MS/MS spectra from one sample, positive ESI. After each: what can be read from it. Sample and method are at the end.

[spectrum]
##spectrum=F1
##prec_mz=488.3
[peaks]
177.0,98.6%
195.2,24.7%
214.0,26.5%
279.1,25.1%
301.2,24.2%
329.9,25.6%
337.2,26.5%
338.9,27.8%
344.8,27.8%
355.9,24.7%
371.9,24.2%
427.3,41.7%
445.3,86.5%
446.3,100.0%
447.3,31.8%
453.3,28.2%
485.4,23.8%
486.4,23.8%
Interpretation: Best ion formula, uncertain: C23H48NNaO6P+. This scan alone may not settle the call. RT 417 s.

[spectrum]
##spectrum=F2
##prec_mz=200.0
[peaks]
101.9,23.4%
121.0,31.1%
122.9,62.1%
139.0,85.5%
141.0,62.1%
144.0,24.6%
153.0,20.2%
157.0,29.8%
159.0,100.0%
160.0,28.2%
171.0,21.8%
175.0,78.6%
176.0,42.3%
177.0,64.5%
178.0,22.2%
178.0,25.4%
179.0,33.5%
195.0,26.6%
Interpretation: Reads as inorganic or metal-containing ion. Estimated probability 0.80. RT 438 s.

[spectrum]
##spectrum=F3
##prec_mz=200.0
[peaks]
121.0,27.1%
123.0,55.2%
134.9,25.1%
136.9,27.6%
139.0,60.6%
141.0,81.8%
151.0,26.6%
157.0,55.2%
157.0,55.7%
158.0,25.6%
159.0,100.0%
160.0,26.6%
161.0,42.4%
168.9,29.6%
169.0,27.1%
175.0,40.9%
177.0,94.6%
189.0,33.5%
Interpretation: Reads as inorganic or metal-containing ion. Estimated probability 0.65. RT 446 s.

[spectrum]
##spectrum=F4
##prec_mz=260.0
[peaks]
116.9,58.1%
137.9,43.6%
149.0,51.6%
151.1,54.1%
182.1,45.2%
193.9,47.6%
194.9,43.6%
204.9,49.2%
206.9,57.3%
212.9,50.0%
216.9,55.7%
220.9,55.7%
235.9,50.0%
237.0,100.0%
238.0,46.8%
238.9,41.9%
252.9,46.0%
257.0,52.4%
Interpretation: Reads as inorganic or metal-containing ion. Estimated probability 0.65. RT 447 s.

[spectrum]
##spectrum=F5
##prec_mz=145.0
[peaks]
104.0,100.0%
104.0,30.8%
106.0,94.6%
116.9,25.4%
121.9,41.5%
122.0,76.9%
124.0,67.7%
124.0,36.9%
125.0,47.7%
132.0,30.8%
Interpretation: Reads as inorganic or metal-containing ion. Estimated probability 0.65. RT 448 s.

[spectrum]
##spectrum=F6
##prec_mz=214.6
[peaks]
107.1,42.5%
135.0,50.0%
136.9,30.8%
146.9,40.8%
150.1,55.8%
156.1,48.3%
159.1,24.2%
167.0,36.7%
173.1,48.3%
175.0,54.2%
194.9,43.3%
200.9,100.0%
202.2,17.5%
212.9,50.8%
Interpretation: Reads as inorganic or metal-containing ion. Estimated probability 0.65. RT 454 s.

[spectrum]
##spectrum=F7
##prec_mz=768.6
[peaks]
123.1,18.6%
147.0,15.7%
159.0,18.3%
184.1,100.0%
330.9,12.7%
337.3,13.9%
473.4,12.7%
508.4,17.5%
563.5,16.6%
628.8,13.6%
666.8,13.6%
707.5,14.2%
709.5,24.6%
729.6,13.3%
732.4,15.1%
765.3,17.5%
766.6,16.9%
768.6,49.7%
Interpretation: Best ion formula, uncertain: C44H83NO7P+. RT 468 s.

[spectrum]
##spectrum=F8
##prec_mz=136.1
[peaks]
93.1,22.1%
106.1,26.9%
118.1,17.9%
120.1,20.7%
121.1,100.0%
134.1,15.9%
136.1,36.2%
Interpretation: Best ion formula, uncertain: C9H14N+. This scan alone may not settle the call. Estimated probability 0.85. RT 472 s.

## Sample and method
Organism: Homo sapiens
Acquired on: maXis
Study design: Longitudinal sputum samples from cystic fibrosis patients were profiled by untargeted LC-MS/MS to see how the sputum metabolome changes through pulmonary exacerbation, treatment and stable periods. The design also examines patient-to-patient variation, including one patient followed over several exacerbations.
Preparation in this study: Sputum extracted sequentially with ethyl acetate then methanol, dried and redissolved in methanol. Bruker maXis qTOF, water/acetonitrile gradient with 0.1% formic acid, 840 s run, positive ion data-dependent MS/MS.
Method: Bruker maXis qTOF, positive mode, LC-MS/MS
Extract: ethyl acetate then methanol
Material: sputum
Clinical group: cystic fibrosis
Study: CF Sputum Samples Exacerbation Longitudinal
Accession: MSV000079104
